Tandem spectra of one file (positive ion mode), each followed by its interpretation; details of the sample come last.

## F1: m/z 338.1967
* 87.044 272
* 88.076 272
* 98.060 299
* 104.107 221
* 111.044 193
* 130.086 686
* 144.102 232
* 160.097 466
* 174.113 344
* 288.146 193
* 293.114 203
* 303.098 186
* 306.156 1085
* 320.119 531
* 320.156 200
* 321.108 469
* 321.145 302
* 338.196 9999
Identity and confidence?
Tentative composition C18H28NO5+. Another ion of the same compound would help confirm this. Confidence 0.64. Elutes at 0.7 min.
Assigned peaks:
87.044 = C4H7O2+
88.076 = C4H10NO+
98.060 = C5H8NO+
104.107 = C5H14NO+
111.044 = C6H7O2+
130.086 = C6H12NO2+
144.102 = C7H14NO2+ (C11H14O3 lost)
160.097 = C7H14NO3+ (C11H14O2 lost)
174.113 = C8H16NO3+ (C10H12O2 lost)
338.196 = C18H28NO5+ precursor

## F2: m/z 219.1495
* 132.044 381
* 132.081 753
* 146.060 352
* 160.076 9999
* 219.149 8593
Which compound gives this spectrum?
C13H19N2O+; most likely C13H18N2O as [M+H]+. No structure assigned. Class: Indoles and derivatives. Confidence 0.70. Elutes at 2.0 min.
Assigned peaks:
132.081 = C9H10N+ (C4H9NO lost)
160.076 = C10H10NO+ (C3H9N lost)
219.149 = C13H19N2O+ precursor
Structure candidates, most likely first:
Cinobufotenine, C[N+](C)(C)CCc1c[nH]c2ccc(O)cc12 as [M]+ 0.18
N-despropyl ropinirole, CCCNCCc1cccc2c1CC(=O)N2 as [M+H]+ 0.03
other 0.79

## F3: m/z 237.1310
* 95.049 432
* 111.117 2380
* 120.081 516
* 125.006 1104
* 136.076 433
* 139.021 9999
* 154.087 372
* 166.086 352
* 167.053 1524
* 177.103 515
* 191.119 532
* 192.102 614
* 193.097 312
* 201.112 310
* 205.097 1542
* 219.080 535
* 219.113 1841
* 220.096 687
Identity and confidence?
Candidate ion formulas, none certain: C14H21OS+ (41% of fragment height). Small ions: 111.117 C8H15+. Elutes at 2.2 min.

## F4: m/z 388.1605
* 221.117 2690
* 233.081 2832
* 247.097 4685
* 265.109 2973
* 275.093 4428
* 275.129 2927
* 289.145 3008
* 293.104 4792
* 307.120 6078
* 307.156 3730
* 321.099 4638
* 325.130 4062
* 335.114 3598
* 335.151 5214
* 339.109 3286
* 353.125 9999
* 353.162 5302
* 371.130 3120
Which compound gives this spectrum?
C17H26NO9+; most likely C17H22O9 as [M+NH4]+. No structure assigned. Elutes at 5.0 min.

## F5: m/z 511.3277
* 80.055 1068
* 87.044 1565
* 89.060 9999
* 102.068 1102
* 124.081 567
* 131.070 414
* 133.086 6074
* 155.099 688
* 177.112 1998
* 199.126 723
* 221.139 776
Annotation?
Candidate ion formulas, none certain: C28H47O8+ (74% of fragment height). Small ions: 133.086 C6H13O3+, 89.060 C4H9O2+, 87.044 C4H7O2+. Elutes at 5.4 min.

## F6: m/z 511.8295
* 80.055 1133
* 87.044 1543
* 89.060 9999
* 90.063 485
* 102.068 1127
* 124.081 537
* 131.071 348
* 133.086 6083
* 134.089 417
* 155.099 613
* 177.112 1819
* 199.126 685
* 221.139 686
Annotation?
Small ions: 133.086 C6H13O3+, 89.060 C4H9O2+, 87.044 C4H7O2+. Elutes at 5.4 min.

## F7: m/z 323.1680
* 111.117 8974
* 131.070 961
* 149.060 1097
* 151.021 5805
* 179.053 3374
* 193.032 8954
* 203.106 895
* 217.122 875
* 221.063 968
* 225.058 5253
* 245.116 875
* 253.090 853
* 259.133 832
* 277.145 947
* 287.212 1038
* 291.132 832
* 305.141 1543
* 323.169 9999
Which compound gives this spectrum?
Candidate ion formulas, none certain: C18H27O3S+ (75% of fragment height). If C18H27O3S+: fragments: 259.133 C16H19O3+, 253.090 C13H17O3S+, 225.058 C11H13O3S+, 221.063 C12H13O2S+, 217.122 C14H17O2+, 203.106 C13H15O2+, 193.032 C10H9O2S+, 179.053 C10H11OS+, 151.021 C8H7OS+, 149.060 C9H9O2+, 131.070 C6H11O3+, 111.117 C8H15+. Elutes at 5.4 min.

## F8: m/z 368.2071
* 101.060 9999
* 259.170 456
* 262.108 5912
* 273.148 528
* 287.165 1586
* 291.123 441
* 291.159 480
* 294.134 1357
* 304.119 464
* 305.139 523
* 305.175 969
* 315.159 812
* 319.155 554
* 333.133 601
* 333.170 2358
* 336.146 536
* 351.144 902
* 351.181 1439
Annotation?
C19H30NO6+; most likely C19H26O6 as [M+NH4]+. No structure assigned. Confidence 0.89. Elutes at 7.0 min.
Assigned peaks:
101.060 = C5H9O2+
259.170 = C17H23O2+ (C2H7NO4 lost)
273.148 = C17H21O3+ (C2H9NO3 lost)
287.165 = C18H23O3+ (CH7NO3 lost)
291.123 = C16H19O5+ (C3H11NO lost)
291.159 = C17H23O4+ (C2H7NO2 lost)
294.134 = C15H20NO5+ (C4H10O lost)
305.139 = C17H21O5+ (C2H9NO lost)
305.175 = C18H25O4+ (CH5NO2 lost)
315.159 = C19H23O4+ (2 H2O + NH3 lost)
319.155 = C18H23O5+ (CH7NO lost)
333.170 = C19H25O5+ (H2O + NH3 lost)
351.181 = C19H27O6+ (NH3 lost)

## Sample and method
Source given for the study: Ocean Environmental Samples
MS platform: Q Exactive
Method: Q Exactive
Title: 220420 EcoHABMBARI0421 EnvMetabOrbi
